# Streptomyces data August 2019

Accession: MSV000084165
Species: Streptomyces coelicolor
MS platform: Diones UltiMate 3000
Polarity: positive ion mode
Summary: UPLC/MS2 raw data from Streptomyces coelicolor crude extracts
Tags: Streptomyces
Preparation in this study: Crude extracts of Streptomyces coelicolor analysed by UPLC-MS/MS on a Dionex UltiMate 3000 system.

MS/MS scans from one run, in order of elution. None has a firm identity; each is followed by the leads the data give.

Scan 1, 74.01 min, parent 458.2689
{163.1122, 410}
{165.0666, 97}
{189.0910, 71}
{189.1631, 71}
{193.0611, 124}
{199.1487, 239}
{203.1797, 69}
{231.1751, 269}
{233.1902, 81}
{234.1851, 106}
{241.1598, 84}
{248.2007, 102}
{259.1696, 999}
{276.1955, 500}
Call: Candidate ion formulas, none certain: C25H36N3O5+, score 0.08.

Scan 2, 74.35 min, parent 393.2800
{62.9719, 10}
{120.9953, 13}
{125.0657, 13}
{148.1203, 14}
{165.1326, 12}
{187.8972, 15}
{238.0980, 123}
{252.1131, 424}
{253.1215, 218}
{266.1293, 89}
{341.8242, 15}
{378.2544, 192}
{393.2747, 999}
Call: Candidate ion formulas, none certain: C19H41N2O4S+, score 0.60. If right, neutral C19H40N2O4S, [M+H]+.

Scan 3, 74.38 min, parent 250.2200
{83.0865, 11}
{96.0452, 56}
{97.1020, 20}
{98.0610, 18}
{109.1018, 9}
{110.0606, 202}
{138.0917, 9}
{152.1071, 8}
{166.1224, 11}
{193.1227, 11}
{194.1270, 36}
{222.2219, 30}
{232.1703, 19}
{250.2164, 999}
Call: Unassigned.

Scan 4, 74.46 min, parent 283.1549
{111.0444, 38}
{153.0545, 45} C8H9O3+
{181.0496, 30}
{191.1089, 30}
{209.1175, 999} C12H17O3+
{231.9008, 129}
{236.8790, 111}
{237.1123, 200} C13H17O4+
{237.2052, 34}
{259.8952, 38}
Call: Tentative composition C15H23O5+. Confidence 0.61.

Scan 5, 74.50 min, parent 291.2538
{57.0710, 309} C4H9+
{71.0865, 294} C5H11+
{83.0863, 25}
{85.1020, 266} C6H13+
{89.0605, 999}
{107.0710, 54} C4H11O3+
{133.0862, 125}
{151.0968, 145} C6H15O4+
{250.2142, 37}
Call: [M+H]+ of C16H34O4; a weak lead is 2-[2-(2-decoxyethoxy)ethoxy]ethanol, CCCCCCCCCCOCCOCCOCCO or something close to it. Likely class: Organooxygen compounds. Confidence 0.54.
Possible structures for C16H34O4 [M+H]+ (probability): 2-[2-(2-decoxyethoxy)ethoxy]ethanol, CCCCCCCCCCOCCOCCOCCO, p=0.54; 2-[2-(2-decan-2-yloxyethoxy)ethoxy]ethanol, CCCCCCCCC(C)OCCOCCOCCO, p=0.04; not listed, p=0.42

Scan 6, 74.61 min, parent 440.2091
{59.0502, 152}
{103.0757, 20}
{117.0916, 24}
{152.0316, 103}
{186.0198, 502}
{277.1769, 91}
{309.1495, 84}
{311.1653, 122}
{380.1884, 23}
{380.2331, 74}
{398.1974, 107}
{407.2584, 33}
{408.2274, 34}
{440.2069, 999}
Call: Precursor loses C2H2O to 398.1974, C5H7NO3 to 311.1653. Fragments with one fitting formula: 59.0502 C3H7O+.

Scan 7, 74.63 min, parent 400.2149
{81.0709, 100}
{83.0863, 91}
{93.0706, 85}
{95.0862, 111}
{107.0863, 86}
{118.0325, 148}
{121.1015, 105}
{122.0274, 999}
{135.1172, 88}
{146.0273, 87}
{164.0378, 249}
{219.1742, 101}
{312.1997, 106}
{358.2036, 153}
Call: Precursor loses C2H2O to 358.2036. Fragments with one fitting formula: 135.1172 C10H15+, 121.1015 C9H13+, 107.0863 C8H11+, 95.0862 C7H11+, 93.0706 C7H9+, 83.0863 C6H11+, 81.0709 C6H9+.

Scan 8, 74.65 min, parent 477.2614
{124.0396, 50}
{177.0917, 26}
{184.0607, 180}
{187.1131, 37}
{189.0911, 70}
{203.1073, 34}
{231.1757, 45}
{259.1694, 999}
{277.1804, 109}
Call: Candidate ion formulas, none certain: C25H37N2O7+, score 0.30.

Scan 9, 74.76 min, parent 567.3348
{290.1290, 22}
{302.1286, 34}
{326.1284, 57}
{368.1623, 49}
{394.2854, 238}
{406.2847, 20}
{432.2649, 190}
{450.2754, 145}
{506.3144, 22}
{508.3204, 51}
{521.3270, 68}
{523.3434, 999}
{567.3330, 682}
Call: Precursor loses CO2 to 523.3434. Candidate ion formulas, none certain: C35H43N4O3+, score 0.11.

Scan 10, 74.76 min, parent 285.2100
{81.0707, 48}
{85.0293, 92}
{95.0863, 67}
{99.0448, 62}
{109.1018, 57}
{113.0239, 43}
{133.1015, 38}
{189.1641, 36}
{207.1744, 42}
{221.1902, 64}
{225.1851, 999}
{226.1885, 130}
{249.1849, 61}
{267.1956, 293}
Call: Fragments with one fitting formula: 109.1018 C8H13+, 95.0863 C7H11+, 85.0293 C4H5O2+.

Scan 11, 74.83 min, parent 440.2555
{57.0709, 59} C4H9+
{85.1020, 75} C6H13+
{89.0606, 240}
{133.0862, 116}
{180.0768, 200} C8H10N3O2+
{208.0718, 222} C9H10N3O3+
{290.2124, 67} C18H28NO2+
{318.2068, 296} C19H28NO3+
{337.2275, 999} C22H29N2O+
{380.2326, 208} C23H30N3O2+
{407.2567, 67}
{408.2284, 75} C24H30N3O3+
{422.2448, 142} C25H32N3O3+
{440.2552, 335} C25H34N3O4+ precursor
Call: Ion C25H34N3O4+, likely [M+H]+ of C25H33N3O4; structure open. Confidence 0.73.

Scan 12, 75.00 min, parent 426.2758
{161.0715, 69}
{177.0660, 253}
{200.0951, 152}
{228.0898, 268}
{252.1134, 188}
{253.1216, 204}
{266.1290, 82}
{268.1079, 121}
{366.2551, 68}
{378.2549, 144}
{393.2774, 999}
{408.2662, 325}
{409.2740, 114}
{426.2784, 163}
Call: Candidate ion formulas, none certain: C25H36N3O3+, score 0.41.

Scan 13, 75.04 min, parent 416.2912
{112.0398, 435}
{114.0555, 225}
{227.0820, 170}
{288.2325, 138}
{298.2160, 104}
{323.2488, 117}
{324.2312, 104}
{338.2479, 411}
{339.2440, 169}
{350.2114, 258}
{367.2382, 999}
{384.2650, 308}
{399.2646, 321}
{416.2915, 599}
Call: Precursor loses NH3 to 399.2646, CH4O to 384.2650. Candidate ion formulas, none certain: C24H38N3O3+, score 0.59; C22H39N3NaO3+, score 0.22. If right, neutral C24H37N3O3, [M+H]+. Under C24H38N3O3+: assigned ions: 399.2646 C24H35N2O3+, 384.2650 C23H34N3O2+, 367.2382 C23H31N2O2+, 339.2440 C22H31N2O+, 338.2479 C23H32NO+, 324.2312 C22H30NO+, 323.2488 C22H31N2+, 298.2160 C20H28NO+, 288.2325 C19H30NO+, 227.0820 C13H11N2O2+, 114.0555 C5H8NO2+, 112.0398 C5H6NO2+.

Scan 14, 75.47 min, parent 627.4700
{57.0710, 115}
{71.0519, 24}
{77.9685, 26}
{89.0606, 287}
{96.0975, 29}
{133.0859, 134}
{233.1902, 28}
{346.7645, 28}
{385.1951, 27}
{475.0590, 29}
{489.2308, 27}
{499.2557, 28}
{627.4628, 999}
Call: Fragments with one fitting formula: 89.0606 C4H9O2+, 57.0710 C4H9+.

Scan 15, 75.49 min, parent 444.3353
{57.0710, 519} C4H9+
{89.0605, 999}
{121.0651, 792} C8H9O+
{133.0863, 748}
{165.0913, 830} C10H13O2+
{177.1129, 117}
{209.1185, 290} C12H17O3+
{227.1287, 57} C12H19O4+
{233.1915, 215} C16H25O+
{237.2642, 60}
{277.2178, 297}
{286.2361, 57}
{315.1811, 655} C16H27O6+
{411.2843, 54}
Call: [M+NH4]+ of C24H42O6, probably CC(C)(C)CC(C)(C)c1ccc(OCCOCCOCCOCCOCCO)cc1. Likely class: Benzene and substituted derivatives. Confidence 0.76.
Possible structures for C24H42O6 [M+NH4]+ (probability): CC(C)(C)CC(C)(C)c1ccc(OCCOCCOCCOCCOCCO)cc1, p=0.76; not listed, p=0.24

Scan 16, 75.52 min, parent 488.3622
{57.0709, 470} C4H9+
{72.9068, 40}
{87.0448, 82} C4H7O2+
{89.0605, 999}
{121.0652, 560} C8H9O+
{133.0861, 683}
{147.0806, 90} C10H11O+
{165.0910, 522} C10H13O2+
{177.1127, 202}
{209.1182, 194} C12H17O3+
{233.1905, 289} C16H25O+
{247.8461, 42}
{277.2163, 462}
{359.2074, 85} C18H31O7+
Call: [M+NH4]+ of C26H46O7, probably CC(C)(C)CC(C)(C)c1ccc(OCCOCCOCCOCCOCCOCCO)cc1. Likely class: Benzene and substituted derivatives. Confidence 0.77.
Possible structures for C26H46O7 [M+NH4]+ (probability): CC(C)(C)CC(C)(C)c1ccc(OCCOCCOCCOCCOCCOCCO)cc1, p=0.77; not listed, p=0.23

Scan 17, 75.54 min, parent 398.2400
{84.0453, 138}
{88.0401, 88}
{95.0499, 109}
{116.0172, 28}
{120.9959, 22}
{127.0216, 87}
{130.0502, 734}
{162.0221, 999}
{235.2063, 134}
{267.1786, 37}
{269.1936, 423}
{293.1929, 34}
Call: Fragments with one fitting formula: 130.0502 C5H8NO3+, 95.0499 C6H7O+, 88.0401 C3H6NO2+, 84.0453 C4H6NO+. Candidate ion formulas, none certain: C21H36NO4S+, score 0.26.

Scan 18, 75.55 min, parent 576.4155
{57.0709, 463} C4H9+
{87.0448, 52} C4H7O2+
{89.0605, 999} C4H9O2+
{121.0651, 246} C8H9O+
{133.0864, 759} C6H13O3+
{147.0799, 49} C10H11O+
{165.0916, 263} C10H13O2+
{177.1125, 92} C8H17O4+
{209.1177, 91} C12H17O3+
{233.1900, 393} C16H25O+
{277.2164, 532} C18H29O2+
{426.1167, 42}
{452.3726, 48} C27H50NO4+
{467.6629, 48}
Call: Tentatively Anapoe-X-114, CC(C)(C)CC(C)(C)c1ccc(OCCOCCOCCOCCOCCOCCOCCOCCO)cc1 (C30H54O9, [M+NH4]+). Confidence 0.52.
Possible structures for C30H54O9 [M+NH4]+ (probability): Anapoe-X-114, CC(C)(C)CC(C)(C)c1ccc(OCCOCCOCCOCCOCCOCCOCCOCCO)cc1, p=0.52; CCCCCCCCc1ccc(OCCOCCOCCOCCOCCOCCOCCOCCO)cc1, p=0.11; not listed, p=0.37

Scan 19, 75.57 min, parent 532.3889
{57.0710, 360} C4H9+
{87.0447, 49} C4H7O2+
{89.0605, 999}
{121.0656, 311} C8H9O+
{133.0862, 631}
{147.0811, 161} C10H11O+
{165.0909, 362} C10H13O2+
{177.1133, 125}
{191.1066, 41} C12H15O2+
{209.1167, 83} C12H17O3+
{233.1907, 380} C16H25O+
{277.2158, 321} C18H29O2+
{403.2333, 43} C20H35O8+
{431.9700, 44}
Call: [M+NH4]+ of C28H50O8, probably CC(C)(C)CC(C)(C)c1ccc(OCCOCCOCCOCCOCCOCCOCCO)cc1. Likely class: Benzene and substituted derivatives. Confidence 0.78.
Possible structures for C28H50O8 [M+NH4]+ (probability): CC(C)(C)CC(C)(C)c1ccc(OCCOCCOCCOCCOCCOCCOCCO)cc1, p=0.78; not listed, p=0.22

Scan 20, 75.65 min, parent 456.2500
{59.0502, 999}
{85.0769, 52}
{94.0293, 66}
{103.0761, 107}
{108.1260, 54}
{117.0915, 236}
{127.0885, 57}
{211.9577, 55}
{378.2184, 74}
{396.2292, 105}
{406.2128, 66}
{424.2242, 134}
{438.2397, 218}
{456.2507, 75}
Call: Precursor loses H2O to 438.2397, CH4O to 424.2242, C2H4O2 to 396.2292. Fragments with one fitting formula: 117.0915 C6H13O2+, 103.0761 C5H11O2+, 94.0293 C5H4NO+, 85.0769 C4H9N2+, 59.0502 C3H7O+. Candidate ion formulas, none certain: C25H34N3O5+, score 0.24.

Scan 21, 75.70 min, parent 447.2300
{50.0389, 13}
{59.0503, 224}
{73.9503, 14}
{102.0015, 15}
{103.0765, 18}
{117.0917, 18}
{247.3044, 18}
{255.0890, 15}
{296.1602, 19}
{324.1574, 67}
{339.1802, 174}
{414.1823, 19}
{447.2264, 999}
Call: Fragments with one fitting formula: 117.0917 C6H13O2+, 103.0765 C5H11O2+.

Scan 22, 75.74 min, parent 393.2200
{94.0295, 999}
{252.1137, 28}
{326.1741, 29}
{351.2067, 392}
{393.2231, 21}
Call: Precursor loses C2H2O to 351.2067. Fragments with one fitting formula: 94.0295 C5H4NO+. Candidate ion formulas, none certain: C24H29N2O3+, score 0.45.

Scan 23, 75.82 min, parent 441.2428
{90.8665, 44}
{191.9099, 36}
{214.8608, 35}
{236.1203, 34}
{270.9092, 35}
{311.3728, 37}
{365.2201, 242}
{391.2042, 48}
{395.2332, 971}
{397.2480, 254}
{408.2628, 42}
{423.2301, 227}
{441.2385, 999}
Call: Precursor loses H2O to 423.2301. Candidate ion formulas, none certain: C25H33N2O5+, score 0.25.

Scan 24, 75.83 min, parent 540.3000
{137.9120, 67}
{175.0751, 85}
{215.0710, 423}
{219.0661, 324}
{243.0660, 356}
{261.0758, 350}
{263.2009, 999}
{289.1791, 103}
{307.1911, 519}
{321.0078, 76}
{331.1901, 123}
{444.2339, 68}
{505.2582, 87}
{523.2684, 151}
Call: Candidate ion formulas, none certain: C31H42NO7+, score 0.38.

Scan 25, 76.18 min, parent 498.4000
{57.0346, 58} C3H5O+
{57.0710, 558} C4H9+
{59.0502, 999} C3H7O+
{59.9028, 57}
{71.0865, 677} C5H11+
{85.1020, 696} C6H13+
{89.0605, 821} C4H9O2+
{99.1172, 70} C7H15+
{103.0757, 110} C5H11O2+
{117.0914, 260} C6H13O2+
{133.0861, 419} C6H13O3+
{177.1128, 116} C8H17O4+
{283.1767, 59} C12H27O7+
{486.9475, 65}
Call: [M+NH4]+ of C25H52O8; a weak lead is CCCCCCCCCCCOCCOCCOCCOCCOCCOCCOCCO or something close to it. Likely class: Organooxygen compounds. Confidence 0.52.
Possible structures for C25H52O8 [M+NH4]+ (probability): CCCCCCCCCCOCC(C)OCCOCCOCCOCCOCCOCCO, p=0.30; CCCCCCCCCCCOCCOCCOCCOCCOCCOCCOCCO, p=0.12; not listed, p=0.58

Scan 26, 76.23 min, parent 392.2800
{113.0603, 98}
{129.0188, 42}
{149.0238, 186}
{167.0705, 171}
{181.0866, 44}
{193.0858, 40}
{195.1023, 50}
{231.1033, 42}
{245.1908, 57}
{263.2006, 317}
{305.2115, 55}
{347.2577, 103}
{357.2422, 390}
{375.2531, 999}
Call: Precursor loses NH3 to 375.2531, H2O + NH3 to 357.2422, CH3NO to 347.2577. Candidate ion formulas, none certain: C23H38NO4+, score 0.80. Under C23H38NO4+: fragments: 375.2531 C23H35O4+, 357.2422 C23H33O3+, 347.2577 C22H35O3+, 305.2115 C19H29O3+, 263.2006 C17H27O2+, 245.1908 C17H25O+, 195.1023 C11H15O3+, 193.0858 C11H13O3+, 181.0866 C10H13O3+, 167.0705 C9H11O3+, 149.0238 C8H5O3+, 129.0188 C5H5O4+, 113.0603 C6H9O2+.

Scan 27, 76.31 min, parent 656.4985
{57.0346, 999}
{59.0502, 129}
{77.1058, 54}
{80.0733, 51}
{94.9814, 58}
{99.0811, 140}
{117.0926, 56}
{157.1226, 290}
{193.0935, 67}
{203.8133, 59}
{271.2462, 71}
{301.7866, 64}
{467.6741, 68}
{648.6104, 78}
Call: Fragments with one fitting formula: 99.0811 C6H11O+, 59.0502 C3H7O+, 57.0346 C3H5O+.

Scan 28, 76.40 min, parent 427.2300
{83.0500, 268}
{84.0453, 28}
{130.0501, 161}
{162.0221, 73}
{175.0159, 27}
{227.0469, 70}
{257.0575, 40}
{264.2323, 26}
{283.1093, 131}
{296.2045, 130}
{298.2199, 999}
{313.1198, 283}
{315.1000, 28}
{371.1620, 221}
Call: Fragments with one fitting formula: 130.0501 C5H8NO3+, 83.0500 C5H7O+.

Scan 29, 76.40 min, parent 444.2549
{83.0500, 242} C5H7O+
{175.0159, 27}
{227.0473, 41} C10H12O4P+
{257.0580, 38}
{281.2310, 34}
{283.1096, 124} C14H20O4P+
{313.1199, 392} C15H22O5P+
{315.0994, 34}
{369.1827, 35}
{371.1618, 999} C18H28O6P+
{427.2252, 187} C22H36O6P+
Call: Ion C22H39NO6P+, likely [M+NH4]+ of C22H35O6P; structure open. Confidence 0.76.
Possible structures for C22H35O6P [M+NH4]+ (probability): CC1(C)OCC2(CO1)COP(=O)(Oc1ccc(C(C)(C)C)cc1C(C)(C)C)OC2 (in silico), p=0.12; not listed, p=0.88
